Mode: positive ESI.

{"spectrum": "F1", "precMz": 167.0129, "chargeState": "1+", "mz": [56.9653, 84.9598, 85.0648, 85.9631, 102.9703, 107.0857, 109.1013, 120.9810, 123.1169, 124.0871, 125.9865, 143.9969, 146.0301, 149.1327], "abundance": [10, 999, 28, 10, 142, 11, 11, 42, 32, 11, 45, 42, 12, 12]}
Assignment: Reads as inorganic or metal-containing ion. Confidence 0.80. RT 3.8 min.

{"spectrum": "F2", "precMz": 471.3065, "chargeState": "1+", "mz": [62.0604, 81.0700, 84.0809, 95.0855, 102.0914, 103.0947, 123.1169, 124.1204, 128.1071, 184.1698, 383.2938, 401.3054, 419.3154, 471.3062], "abundance": [42, 51, 40, 20, 999, 56, 140, 13, 41, 28, 14, 17, 12, 115], "assignment": ["C2H8NO+", "C6H9+", "C5H10N+", "", "C5H12NO+", "", "C9H15+", "", "C7H14NO+", "", "", "", "", "C24H43N2O7+ (precursor)"]}
Assignment: Best ion formula, uncertain: C24H43N2O7+. Confidence 0.80. RT 3.8 min.

{"spectrum": "F3", "precMz": 200.1649, "chargeState": "1+", "mz": [55.9348, 59.0496, 67.0545, 69.0701, 74.0966, 81.0700, 83.0856, 85.0648, 88.9685, 91.0542, 93.0699, 95.0855, 109.1012, 110.1045, 111.0805, 115.9794, 119.0857, 123.1169, 128.1435, 128.9509, 131.9743, 135.9457, 137.0963, 146.9615, 153.9560, 154.1227, 155.1066, 156.1100, 158.9614, 159.9691, 167.1430, 172.0758, 172.1333, 173.1173, 174.1204, 200.1649], "abundance": [34, 36, 383, 46, 47, 92, 45, 97, 54, 47, 48, 153, 999, 102, 53, 34, 137, 81, 228, 226, 164, 51, 151, 43, 33, 70, 336, 56, 60, 65, 63, 48, 45, 490, 71, 407], "assignment": ["", "", "C5H7+", "C5H9+", "", "C6H9+", "C6H11+", "C5H9O+", "", "C7H7+", "C7H9+", "C7H11+", "C8H13+", "", "C7H11O+", "", "C9H11+", "C9H15+", "", "", "", "", "C9H13O+", "", "", "C9H16NO+", "C9H15O2+", "", "", "", "", "", "C9H18NO2+", "", "", "C11H22NO2+ (precursor)"]}
Assignment: Best ion formula, uncertain: C11H22NO2+. This spectrum alone may not be enough to confirm it. Confidence 0.70. RT 3.8 min.

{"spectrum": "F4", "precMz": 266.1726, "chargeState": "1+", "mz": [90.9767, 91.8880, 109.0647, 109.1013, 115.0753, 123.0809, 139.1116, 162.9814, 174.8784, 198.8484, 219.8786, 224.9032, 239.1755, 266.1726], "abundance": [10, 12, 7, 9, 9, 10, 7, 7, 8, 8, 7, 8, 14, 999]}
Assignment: Best ion formula, uncertain: C13H25NNaO3+. This scan alone may not settle the call. RT 3.8 min.

{"spectrum": "F5", "precMz": 417.2725, "chargeState": "1+", "mz": [71.0857, 81.0699, 90.9766, 91.8892, 91.9978, 93.0699, 95.0855, 100.9583, 107.0493, 109.0040, 111.0441, 119.0493, 119.0856, 121.0643, 129.0547, 132.0116, 173.1323, 232.0963, 292.1178, 302.1429, 399.3250, 417.2722], "abundance": [37, 40, 63, 38, 26, 52, 27, 25, 26, 31, 56, 200, 32, 30, 27, 50, 45, 48, 105, 53, 37, 999], "assignment": ["C5H11+", "C6H9+", "", "", "CH2NO4+", "C7H9+", "C7H11+", "", "C7H7O+", "", "C6H7O2+", "C8H7O+", "C9H11+", "C8H9O+", "C6H9O3+", "", "C13H17+", "", "", "", "", "C22H38N2NaO4+ (precursor)"]}
Assignment: Likely formula C22H38N2O4 ([M+Na]+, ion C22H38N2NaO4+). This ion alone may not settle the call. Confidence 0.78. RT 3.8 min.

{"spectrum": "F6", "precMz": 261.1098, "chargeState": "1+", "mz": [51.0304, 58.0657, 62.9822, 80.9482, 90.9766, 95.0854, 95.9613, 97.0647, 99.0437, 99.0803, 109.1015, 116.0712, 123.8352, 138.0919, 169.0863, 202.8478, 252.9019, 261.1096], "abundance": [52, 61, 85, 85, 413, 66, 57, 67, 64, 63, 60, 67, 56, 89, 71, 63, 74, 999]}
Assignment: Composition C13H18NaO4+; not identified further. This ion alone may not settle the call. RT 3.8 min.

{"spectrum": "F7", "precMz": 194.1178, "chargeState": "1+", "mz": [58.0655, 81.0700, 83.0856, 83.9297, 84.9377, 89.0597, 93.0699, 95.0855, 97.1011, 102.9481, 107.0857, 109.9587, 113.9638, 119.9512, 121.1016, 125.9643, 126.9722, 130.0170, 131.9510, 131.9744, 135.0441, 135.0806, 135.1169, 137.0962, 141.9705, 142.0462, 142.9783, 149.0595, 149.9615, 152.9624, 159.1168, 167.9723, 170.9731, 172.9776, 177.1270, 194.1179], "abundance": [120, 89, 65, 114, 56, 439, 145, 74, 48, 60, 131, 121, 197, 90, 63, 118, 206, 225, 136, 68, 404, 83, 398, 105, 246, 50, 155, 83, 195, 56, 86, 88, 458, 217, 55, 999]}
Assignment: Best ion formula, uncertain: C11H16NO2+. This scan alone may not settle the call. RT 3.9 min.

{"spectrum": "F8", "precMz": 275.1754, "chargeState": "1+", "mz": [69.9511, 81.0699, 84.0809, 90.9765, 93.0700, 97.0649, 105.0699, 107.0859, 122.0965, 123.0997, 124.0757, 124.1123, 137.1330, 137.9522, 149.0596, 149.9327, 150.0914, 151.0948, 152.1071, 153.1103, 157.0495, 158.9762, 160.9732, 193.0866, 198.0974, 203.7870, 209.9057, 210.9505, 220.2054, 230.2114, 247.1809, 275.1757], "abundance": [19, 66, 254, 31, 27, 28, 26, 24, 329, 31, 41, 164, 23, 24, 55, 20, 999, 95, 471, 38, 37, 62, 27, 27, 22, 22, 26, 26, 20, 32, 50, 51], "assignment": ["", "C6H9+", "C5H10N+", "", "", "", "", "", "C8H12N+", "", "C7H10NO+", "C8H14N+", "", "", "C9H9O2+", "", "C9H12NO+", "", "C9H14NO+", "", "", "", "", "", "", "", "", "", "", "", "C15H23N2O+", "C16H23N2O2+ (precursor)"]}
Assignment: Composition C16H23N2O2+; not identified further. This scan alone may not settle the call. Confidence 0.92. RT 3.9 min.

{"spectrum": "F9", "precMz": 360.2380, "chargeState": "1+", "mz": [66.9568, 72.0810, 78.0891, 81.0700, 91.8876, 93.0700, 95.0854, 97.0649, 99.0441, 111.0804, 113.0600, 115.0756, 121.1016, 123.0804, 155.0708, 168.1017, 182.0973, 193.8246, 244.1543, 245.1579, 268.2850, 286.2010, 341.2458, 344.2593, 345.1544, 360.2371], "abundance": [50, 81, 53, 93, 64, 58, 119, 111, 73, 73, 64, 58, 101, 63, 61, 110, 62, 52, 999, 55, 57, 228, 86, 79, 138, 312], "assignment": ["", "C4H10N+", "", "C6H9+", "", "C7H9+", "C7H11+", "C6H9O+", "C5H7O2+", "C7H11O+", "C6H9O2+", "C6H11O2+", "C9H13+", "C8H11O+", "C8H11O3+", "C9H14NO2+", "C13H12N+", "", "C12H22NO4+", "", "", "C15H28NO4+", "", "", "", "C18H34NO6+ (precursor)"]}
Assignment: Best ion formula, uncertain: C18H34NO6+. Confidence 0.72. RT 3.9 min.
Ranked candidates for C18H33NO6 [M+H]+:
10% CCCOCC(COCCC=O)(COCCC(=O)C(C)C)NC(C)=O
90% other

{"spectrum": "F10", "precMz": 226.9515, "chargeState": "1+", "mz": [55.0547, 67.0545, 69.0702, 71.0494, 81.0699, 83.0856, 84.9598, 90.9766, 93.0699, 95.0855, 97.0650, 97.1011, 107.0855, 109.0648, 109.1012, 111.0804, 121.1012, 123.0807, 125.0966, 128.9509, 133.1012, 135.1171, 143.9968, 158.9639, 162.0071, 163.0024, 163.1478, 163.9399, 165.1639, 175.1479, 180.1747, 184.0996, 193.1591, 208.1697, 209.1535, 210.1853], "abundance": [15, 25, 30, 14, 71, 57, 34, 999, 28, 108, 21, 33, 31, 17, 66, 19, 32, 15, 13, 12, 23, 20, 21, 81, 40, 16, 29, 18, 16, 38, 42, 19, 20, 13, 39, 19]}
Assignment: Probably not a sample metabolite as such: salt cluster ion, C3H3O6Na4+. Confidence 0.97. RT 3.9 min.

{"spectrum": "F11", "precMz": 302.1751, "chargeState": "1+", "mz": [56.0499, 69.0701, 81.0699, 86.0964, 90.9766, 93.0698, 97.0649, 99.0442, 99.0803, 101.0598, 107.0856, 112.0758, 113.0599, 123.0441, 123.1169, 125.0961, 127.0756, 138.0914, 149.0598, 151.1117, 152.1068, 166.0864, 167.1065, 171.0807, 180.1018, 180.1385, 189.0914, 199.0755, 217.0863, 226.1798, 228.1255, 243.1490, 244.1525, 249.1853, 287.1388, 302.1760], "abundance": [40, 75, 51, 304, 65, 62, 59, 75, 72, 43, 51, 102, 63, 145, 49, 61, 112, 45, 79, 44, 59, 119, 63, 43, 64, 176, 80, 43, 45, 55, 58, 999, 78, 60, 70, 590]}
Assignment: Likely formula C18H23NO3 ([M+H]+, ion C18H24NO3+). RT 4.0 min.

{"spectrum": "F12", "precMz": 300.1593, "chargeState": "1+", "mz": [69.0701, 70.0653, 70.0735, 84.0808, 86.0964, 87.0998, 89.0596, 91.8890, 112.0757, 113.0791, 123.0441, 131.0494, 138.0914, 141.0700, 142.0735, 147.0441, 149.0596, 152.1073, 164.1069, 169.0647, 170.0682, 173.0598, 174.0634, 187.0755, 188.0791, 189.0913, 197.0600, 198.0633, 215.0703, 216.0735, 217.0858, 243.1492, 257.1643, 283.1443, 287.1389, 300.1591], "abundance": [250, 13, 14, 136, 353, 21, 13, 13, 910, 54, 39, 77, 34, 177, 21, 18, 111, 41, 89, 604, 87, 119, 16, 226, 42, 16, 249, 33, 999, 146, 13, 28, 13, 43, 21, 440], "assignment": ["C5H9+", "", "", "C5H10N+", "C5H12N+", "", "", "", "C6H10NO+", "", "", "C9H7O+", "", "C11H9+", "", "", "C9H9O2+", "C9H14NO+", "C10H14NO+", "C12H9O+", "", "C11H9O2+", "", "C12H11O2+", "", "", "C13H9O2+", "", "C13H11O3+", "", "", "", "", "", "", "C18H22NO3+ (precursor)"]}
Assignment: Tentatively O=C(C=CC=CC=Cc1ccc(O)c(O)c1)N1CCCCC1 (C18H21NO3, [M+H]+). Confidence 0.56. RT 4.0 min.
Ranked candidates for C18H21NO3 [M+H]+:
56% O=C(C=CC=CC=Cc1ccc(O)c(O)c1)N1CCCCC1
44% other

{"spectrum": "F13", "precMz": 412.3057, "chargeState": "1+", "mz": [90.9767, 91.8891, 95.0854, 107.0854, 121.1010, 171.1169, 186.0599, 194.0373, 241.0046, 247.1694, 251.0948, 323.2361, 341.2472, 342.2503, 359.2579, 360.2609], "abundance": [52, 77, 50, 80, 41, 69, 47, 168, 46, 88, 50, 96, 999, 201, 322, 103], "assignment": ["", "", "C7H11+", "C8H11+", "C9H13+", "C13H15+", "", "", "", "", "", "", "C23H33O2+", "", "C23H35O3+", ""]}
Assignment: Tentatively Norcholic acid, CC(CC(=O)O)C1CCC2C3C(O)CC4CC(O)CCC4(C)C3CC(O)C12C (C23H38O5, [M+NH4]+). Likely class: Steroids and steroid derivatives. Confidence 0.60. RT 4.0 min.
Ranked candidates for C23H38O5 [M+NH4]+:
60% Norcholic acid, CC(CC(=O)O)C1CCC2C3C(O)CC4CC(O)CCC4(C)C3CC(O)C12C
8% Noravicholic acid, CC(CC(=O)O)C1C(O)CC2C3C(O)CC4CC(O)CCC4(C)C3CCC21C
5% CC(CCC(=O)O)C1CCC2C1C(O)CC1C2C(O)CC2CC(O)CCC21C
3% CC12CCC(O)CC1CC(O)C1C2CC(O)C2(C)C(CCCC(=O)O)CCC12
3% CC(CCC(=O)O)C1CCC2C3C(O)CC4CC(O)CCC4C3CC(O)C12C
21% other

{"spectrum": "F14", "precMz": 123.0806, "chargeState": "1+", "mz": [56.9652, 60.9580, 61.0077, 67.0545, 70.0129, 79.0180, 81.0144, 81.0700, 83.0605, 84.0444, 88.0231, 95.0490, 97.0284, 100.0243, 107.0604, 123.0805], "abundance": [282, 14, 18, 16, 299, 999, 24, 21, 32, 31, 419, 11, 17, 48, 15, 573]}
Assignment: Likely formula C8H10O ([M+H]+, ion C8H11O+). RT 4.0 min.

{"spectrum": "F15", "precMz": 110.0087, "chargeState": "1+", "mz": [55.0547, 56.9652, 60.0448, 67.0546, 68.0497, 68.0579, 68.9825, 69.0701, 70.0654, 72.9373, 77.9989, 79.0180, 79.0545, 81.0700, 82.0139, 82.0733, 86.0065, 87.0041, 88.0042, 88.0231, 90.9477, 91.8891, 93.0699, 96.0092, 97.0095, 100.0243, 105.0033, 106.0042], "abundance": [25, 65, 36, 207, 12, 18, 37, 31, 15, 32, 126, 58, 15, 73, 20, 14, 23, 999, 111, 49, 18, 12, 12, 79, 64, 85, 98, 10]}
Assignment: Probably not a sample metabolite as such: magnesium adduct ion, MgC3H4NO2+. Confidence 0.94. RT 4.0 min.

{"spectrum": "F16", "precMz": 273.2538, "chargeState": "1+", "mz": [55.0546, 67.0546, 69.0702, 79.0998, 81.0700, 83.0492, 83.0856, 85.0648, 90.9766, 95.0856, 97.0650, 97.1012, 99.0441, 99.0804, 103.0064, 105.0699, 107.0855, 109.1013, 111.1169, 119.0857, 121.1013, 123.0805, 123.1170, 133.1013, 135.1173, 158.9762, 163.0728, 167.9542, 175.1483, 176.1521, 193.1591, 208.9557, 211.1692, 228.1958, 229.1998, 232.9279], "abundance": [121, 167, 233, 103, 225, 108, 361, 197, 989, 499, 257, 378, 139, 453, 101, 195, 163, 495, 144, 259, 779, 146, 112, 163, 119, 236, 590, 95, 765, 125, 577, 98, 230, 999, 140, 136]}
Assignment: Neutral losses: C2H7N to 228.1958. Fragments with one fitting formula: 123.1170 C9H15+, 111.1169 C8H15+, 109.1013 C8H13+, 99.0804 C6H11O+, 97.1012 C7H13+, 95.0856 C7H11+, 85.0648 C5H9O+, 83.0856 C6H11+, 81.0700 C6H9+, 69.0702 C5H9+, 67.0546 C5H7+, 55.0546 C4H7+. RT 4.0 min.

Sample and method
Sample origin: Homo sapiens
Instrument: Q Exactive
Method: positive mode, Q Exactive
Clinical group: schizophrenia
Material: stool
Study: Schizophrenia and aging study
Accession: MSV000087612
